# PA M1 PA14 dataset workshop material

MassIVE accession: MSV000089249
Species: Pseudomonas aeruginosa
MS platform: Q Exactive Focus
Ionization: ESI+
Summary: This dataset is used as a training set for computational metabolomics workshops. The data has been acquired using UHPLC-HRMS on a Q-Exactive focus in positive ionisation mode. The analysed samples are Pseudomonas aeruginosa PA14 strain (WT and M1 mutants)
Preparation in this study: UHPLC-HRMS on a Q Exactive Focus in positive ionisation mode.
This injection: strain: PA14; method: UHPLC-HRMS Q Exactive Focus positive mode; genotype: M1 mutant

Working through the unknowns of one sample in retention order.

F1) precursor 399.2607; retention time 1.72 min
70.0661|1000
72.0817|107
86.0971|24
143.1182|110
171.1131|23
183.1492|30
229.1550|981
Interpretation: [M+H]+ of C19H34N4O5; a weak lead is CCC(C)C(NC(=O)C1CCCN1C(=O)C(NC(=O)C(C)N)C(C)C)C(=O)O or something close to it. Estimated probability 0.52.
Fragment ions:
- m/z 229.1550 C11H21N2O3+
- m/z 143.1182 C7H15N2O+
- m/z 72.0817 C4H10N+
- m/z 70.0661 C4H8N+
Structure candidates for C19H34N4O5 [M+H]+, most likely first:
- CCC(C)C(NC(=O)C1CCCN1C(=O)C(NC(=O)C(C)N)C(C)C)C(=O)O (36%)
- CC(C)CC(NC(=O)C1CCCN1C(=O)C(NC(=O)C(C)N)C(C)C)C(=O)O (in silico) (3%)
- none of these (61%)

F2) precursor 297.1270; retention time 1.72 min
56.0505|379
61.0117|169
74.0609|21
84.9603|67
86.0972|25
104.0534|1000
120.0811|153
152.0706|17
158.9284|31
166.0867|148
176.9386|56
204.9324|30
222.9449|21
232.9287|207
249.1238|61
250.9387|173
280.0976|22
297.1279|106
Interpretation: [M+H]+ of C14H20N2O3S; a weak lead is H-Phe-Met-OH, CSCCC(NC(=O)C(N)Cc1ccccc1)C(=O)O or something close to it. A better scan would help confirm this. Estimated probability 0.68.
Fragment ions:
- m/z 297.1279 precursor
- m/z 249.1238 C13H17N2O3+
- m/z 166.0867 C9H12NO2+
- m/z 120.0811 C8H10N+
- m/z 104.0534 C4H10NS+
- m/z 61.0117 C2H5S+
- m/z 56.0505 C3H6N+
Structure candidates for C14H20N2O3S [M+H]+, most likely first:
- H-Phe-Met-OH, CSCCC(NC(=O)C(N)Cc1ccccc1)C(=O)O (68%)
- none of these (32%)

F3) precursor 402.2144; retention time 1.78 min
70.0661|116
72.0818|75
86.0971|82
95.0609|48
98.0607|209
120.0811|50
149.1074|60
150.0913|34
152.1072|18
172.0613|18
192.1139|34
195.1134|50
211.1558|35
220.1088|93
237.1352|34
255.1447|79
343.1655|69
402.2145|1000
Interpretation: Ion C20H28N5O4+, likely [M+H]+ of C20H27N5O4; structure open. Estimated probability 0.76.
Fragment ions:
- m/z 402.2145 precursor
- m/z 343.1655 C19H23N2O4+
- m/z 237.1352 C11H17N4O2+
- m/z 220.1088 C11H14N3O2+
- m/z 211.1558 C10H19N4O+
- m/z 195.1134 C10H15N2O2+
- m/z 192.1139 C10H14N3O+
- m/z 152.1072 C9H14NO+
- m/z 150.0913 C9H12NO+
- m/z 149.1074 C9H13N2+
- m/z 120.0811 C8H10N+
- m/z 98.0607 C5H8NO+
- m/z 95.0609 C5H7N2+
- m/z 86.0971 C5H12N+
- m/z 72.0818 C4H10N+
- m/z 70.0661 C4H8N+

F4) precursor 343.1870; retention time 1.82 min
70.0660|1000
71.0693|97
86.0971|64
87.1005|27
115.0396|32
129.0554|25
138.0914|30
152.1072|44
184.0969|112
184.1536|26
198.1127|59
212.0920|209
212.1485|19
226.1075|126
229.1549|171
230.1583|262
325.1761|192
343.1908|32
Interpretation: Tentative composition C16H27N2O6+. Estimated probability 0.85.
Fragment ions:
- m/z 343.1908 precursor
- m/z 325.1761 C16H25N2O5+
- m/z 229.1549 C11H21N2O3+
- m/z 226.1075 C11H16NO4+
- m/z 212.0920 C10H14NO4+
- m/z 198.1127 C10H16NO3+
- m/z 184.0969 C9H14NO3+
- m/z 152.1072 C9H14NO+
- m/z 86.0971 C5H12N+
- m/z 70.0660 C4H8N+

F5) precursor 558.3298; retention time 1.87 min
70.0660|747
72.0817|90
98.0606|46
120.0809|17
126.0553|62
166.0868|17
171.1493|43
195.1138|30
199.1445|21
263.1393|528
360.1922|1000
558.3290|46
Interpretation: Likely CC(C)C(N)C(=O)NC(C(=O)N1CCCC1C(=O)N1CCCC1C(=O)NC(Cc1ccccc1)C(=O)O)C(C)C or a close isomer (C29H43N5O6, [M+H]+). Class: Polypeptides. Estimated probability 0.78.
Fragment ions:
- m/z 558.3290 precursor
- m/z 360.1922 C19H26N3O4+
- m/z 263.1393 C14H19N2O3+
- m/z 171.1493 C9H19N2O+
- m/z 126.0553 C6H8NO2+
- m/z 98.0606 C5H8NO+
- m/z 72.0817 C4H10N+
- m/z 70.0660 C4H8N+
Structure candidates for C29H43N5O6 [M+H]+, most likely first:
- CC(C)C(N)C(=O)NC(C(=O)N1CCCC1C(=O)N1CCCC1C(=O)NC(Cc1ccccc1)C(=O)O)C(C)C (78%)
- none of these (22%)

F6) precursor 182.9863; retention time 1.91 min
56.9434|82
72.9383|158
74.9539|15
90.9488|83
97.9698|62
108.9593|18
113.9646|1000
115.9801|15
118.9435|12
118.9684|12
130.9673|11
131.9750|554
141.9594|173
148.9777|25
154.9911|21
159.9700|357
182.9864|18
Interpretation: Reads as inorganic or metal-containing ion. Estimated probability 0.80.

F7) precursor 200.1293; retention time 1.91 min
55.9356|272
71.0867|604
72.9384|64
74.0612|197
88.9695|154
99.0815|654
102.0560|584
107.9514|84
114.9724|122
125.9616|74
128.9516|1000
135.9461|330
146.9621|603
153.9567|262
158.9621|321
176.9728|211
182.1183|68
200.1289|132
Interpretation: Ion C10H18NO3+, likely [M+H]+ of C10H17NO3; structure open. Some main peaks are unassigned, so the spectrum may be mixed.

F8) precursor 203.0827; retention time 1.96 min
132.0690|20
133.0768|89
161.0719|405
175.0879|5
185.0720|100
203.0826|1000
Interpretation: Ion C11H11N2O2+, likely [M+H]+ of C11H10N2O2; structure open. Estimated probability 0.82.
Fragment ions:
- m/z 203.0826 precursor
- m/z 185.0720 C11H9N2O+
- m/z 161.0719 C9H9N2O+
- m/z 133.0768 C8H9N2+

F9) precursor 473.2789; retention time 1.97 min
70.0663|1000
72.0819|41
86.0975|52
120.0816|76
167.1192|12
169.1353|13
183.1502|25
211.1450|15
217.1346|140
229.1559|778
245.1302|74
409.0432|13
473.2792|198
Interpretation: Composition C25H37N4O5+; not identified further.

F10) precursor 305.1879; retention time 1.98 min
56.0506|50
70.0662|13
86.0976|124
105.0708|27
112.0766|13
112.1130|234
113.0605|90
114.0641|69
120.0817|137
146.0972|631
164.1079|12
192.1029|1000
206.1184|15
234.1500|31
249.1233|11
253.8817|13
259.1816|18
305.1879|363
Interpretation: Ion C17H25N2O3+, likely [M+H]+ of C17H24N2O3; structure open. Class: Carboxylic acids and derivatives. Estimated probability 0.76.
Fragment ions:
- m/z 305.1879 precursor
- m/z 192.1029 C11H14NO2+
- m/z 146.0972 C10H12N+
- m/z 120.0817 C8H10N+
- m/z 113.0605 C6H9O2+
- m/z 112.1130 C7H14N+
- m/z 86.0976 C5H12N+
- m/z 56.0506 C3H6N+

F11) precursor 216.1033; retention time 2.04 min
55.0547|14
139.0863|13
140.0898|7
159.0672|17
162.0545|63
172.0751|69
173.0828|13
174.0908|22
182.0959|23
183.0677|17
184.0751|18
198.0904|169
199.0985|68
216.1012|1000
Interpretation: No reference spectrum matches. No formula scored well. Low-mass fragments fit 55.0547 C4H7+.

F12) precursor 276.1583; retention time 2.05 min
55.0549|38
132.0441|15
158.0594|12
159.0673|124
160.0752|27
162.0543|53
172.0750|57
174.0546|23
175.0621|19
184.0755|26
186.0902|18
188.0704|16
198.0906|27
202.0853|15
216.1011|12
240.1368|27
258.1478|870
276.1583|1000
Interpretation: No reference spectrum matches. No formula scored well. Mass differences fit H2O to 258.1478. Low-mass fragments fit 159.0673 C8H7N4+.

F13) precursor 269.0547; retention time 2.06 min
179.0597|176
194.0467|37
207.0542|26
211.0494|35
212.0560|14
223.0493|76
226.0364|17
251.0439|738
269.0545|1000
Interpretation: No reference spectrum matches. No formula scored well. Mass differences fit H2O to 251.0439, CH2O2 to 223.0493.

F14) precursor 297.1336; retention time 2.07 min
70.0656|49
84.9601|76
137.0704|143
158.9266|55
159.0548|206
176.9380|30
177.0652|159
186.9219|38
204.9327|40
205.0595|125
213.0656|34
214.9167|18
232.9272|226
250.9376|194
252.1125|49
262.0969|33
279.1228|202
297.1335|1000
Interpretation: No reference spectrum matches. No formula scored well. Mass differences fit H2O to 279.1228, H2O + NH3 to 262.0969, CH3NO to 252.1125. Low-mass fragments fit 70.0656 C4H8N+. Often a marker: 70.0656 (proline immonium); isomers are possible.

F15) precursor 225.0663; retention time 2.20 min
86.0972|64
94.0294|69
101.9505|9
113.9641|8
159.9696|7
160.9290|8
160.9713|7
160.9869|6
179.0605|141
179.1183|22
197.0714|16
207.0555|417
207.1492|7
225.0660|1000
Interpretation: [M+H]+ of C13H8N2O2, probably phenazine-1-carboxylic acid, O=C(O)c1cccc2nc3ccccc3nc12. Class: Diazanaphthalenes. Estimated probability 0.87.
Fragment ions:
- m/z 225.0660 precursor
- m/z 207.0555 C13H7N2O+
- m/z 179.0605 C12H7N2+
- m/z 94.0294 C5H4NO+
Structure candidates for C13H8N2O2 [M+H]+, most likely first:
- phenazine-1-carboxylic acid, O=C(O)c1cccc2nc3ccccc3nc12 (87%)
- none of these (13%)
